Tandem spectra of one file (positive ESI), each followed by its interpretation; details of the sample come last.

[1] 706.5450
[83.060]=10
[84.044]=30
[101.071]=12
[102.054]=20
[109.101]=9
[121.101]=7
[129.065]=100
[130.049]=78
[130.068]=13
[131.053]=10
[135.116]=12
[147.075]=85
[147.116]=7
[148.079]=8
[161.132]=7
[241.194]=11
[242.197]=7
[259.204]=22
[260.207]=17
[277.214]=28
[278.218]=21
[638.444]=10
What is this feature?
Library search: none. No confident formula. Low-mass fragments fit 161.132 C12H17+, 147.116 C11H15+, 147.075 C5H11N2O3+, 135.116 C10H15+, 130.049 C5H8NO3+, 129.065 C5H9N2O2+, 121.101 C9H13+, 109.101 C8H13+, 102.054 C4H8NO2+, 101.071 C4H9N2O+, 84.044 C4H6NO+, 83.060 C4H7N2+. Commonly read as 84.044 (glutamate or glutamine fragment), though other structures fit. Elutes at 502 s. Collision energy 27.

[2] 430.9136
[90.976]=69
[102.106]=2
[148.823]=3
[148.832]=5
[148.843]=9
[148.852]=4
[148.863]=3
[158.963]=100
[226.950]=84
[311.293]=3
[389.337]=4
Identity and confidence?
Reads as salt cluster ion (C6H6O12Na7+). Elutes at 502 s. Collision energy 27.

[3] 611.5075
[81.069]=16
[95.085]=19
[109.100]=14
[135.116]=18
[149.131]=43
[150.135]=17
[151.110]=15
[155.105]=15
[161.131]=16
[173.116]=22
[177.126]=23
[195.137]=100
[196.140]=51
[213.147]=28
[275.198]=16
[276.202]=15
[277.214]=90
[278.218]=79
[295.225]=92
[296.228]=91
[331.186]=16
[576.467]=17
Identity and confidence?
Ion C36H68NO6+, likely [M+NH4]+ of C36H64O6; structure open. What was isolated is the M+1 isotope of that ion. Elutes at 503 s. Collision energy 27.

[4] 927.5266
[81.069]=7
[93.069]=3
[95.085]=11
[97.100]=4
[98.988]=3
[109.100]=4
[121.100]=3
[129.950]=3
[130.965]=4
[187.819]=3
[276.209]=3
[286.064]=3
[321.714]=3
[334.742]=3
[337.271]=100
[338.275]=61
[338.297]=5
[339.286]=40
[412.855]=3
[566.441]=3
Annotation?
[M+H]+ of C45H82O15P2; a weak lead is DLCL 36:4, CCCCCC=CC=CCCCCCCCCC(=O)OCC(O)COP(=O)(O)OCC(O)COP(=O)(O)OCC(O)COC(=O)CCCCCCCCC=CC=CCCCCC or something close to it. Likely class: Glycerophospholipids. What was isolated is the M+2 isotope of that ion. Elutes at 505 s. Collision energy 27.

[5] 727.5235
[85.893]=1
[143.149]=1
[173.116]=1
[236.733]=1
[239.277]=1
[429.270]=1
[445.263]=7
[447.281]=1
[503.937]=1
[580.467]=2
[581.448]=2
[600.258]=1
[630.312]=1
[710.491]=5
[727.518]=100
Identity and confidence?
Best ion formula, uncertain: C41H72N2NaO7+. Elutes at 506 s. Collision energy 27.
Annotated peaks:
  173.116 = C9H17O3+
  429.270 = C23H38N2NaO4+
  445.263 = C23H38N2NaO5+
  710.491 = C41H69NNaO7+
  727.518 = C41H72N2NaO7+ precursor

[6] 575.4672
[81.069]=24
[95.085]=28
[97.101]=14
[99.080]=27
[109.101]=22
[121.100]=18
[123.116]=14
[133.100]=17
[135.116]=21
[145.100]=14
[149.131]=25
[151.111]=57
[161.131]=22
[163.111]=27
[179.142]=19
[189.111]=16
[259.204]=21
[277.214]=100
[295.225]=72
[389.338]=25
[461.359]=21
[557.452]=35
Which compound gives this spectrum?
Best ion formula, uncertain: C36H63O5+. This scan alone may not settle the call. Elutes at 506 s. Collision energy 27.
Annotated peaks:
  81.069 = C6H9+
  95.085 = C7H11+
  97.101 = C7H13+
  99.080 = C6H11O+
  109.101 = C8H13+
  121.100 = C9H13+
  123.116 = C9H15+
  133.100 = C10H13+
  135.116 = C10H15+
  145.100 = C11H13+
  149.131 = C11H17+
  151.111 = C10H15O+
  161.131 = C12H17+
  163.111 = C11H15O+
  179.142 = C12H19O+
  189.111 = C9H17O4+
  259.204 = C18H27O+
  277.214 = C18H29O2+
  295.225 = C18H31O3+
  389.338 = C26H45O2+
  461.359 = C29H49O4+
  557.452 = C36H61O4+

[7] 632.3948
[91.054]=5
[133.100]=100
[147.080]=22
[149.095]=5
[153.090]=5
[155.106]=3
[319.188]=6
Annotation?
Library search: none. Tentative formulas, best first: C39H54NO6+ (score 0.82, explains 100%). Assuming C39H54NO6+: main product ions: 319.188 C19H27O4+, 153.090 C9H13O2+, 149.095 C10H13O+, 147.080 C10H11O+, 133.100 C10H13+, 91.054 C7H7+. Elutes at 507 s. Collision energy 27.

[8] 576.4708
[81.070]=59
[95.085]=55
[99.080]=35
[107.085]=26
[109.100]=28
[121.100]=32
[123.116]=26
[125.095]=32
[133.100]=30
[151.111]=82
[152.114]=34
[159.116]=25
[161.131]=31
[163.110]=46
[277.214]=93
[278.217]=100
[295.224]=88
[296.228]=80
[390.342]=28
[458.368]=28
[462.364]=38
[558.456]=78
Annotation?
Best ion formula, uncertain: C36H63O5+. What was isolated is the M+1 isotope of that ion. Elutes at 507 s. Collision energy 27.

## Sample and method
Source: Helicoverpa armigera
Mass spectrometer: Thermo Fusion Tribrid Orbitrap
Material: whole larvae
Treatment: artificial diet (control)
Time: early response (0.5-6 h)
Method: positive mode
Medium: artificial diet
Sample: sample source: Early
Project: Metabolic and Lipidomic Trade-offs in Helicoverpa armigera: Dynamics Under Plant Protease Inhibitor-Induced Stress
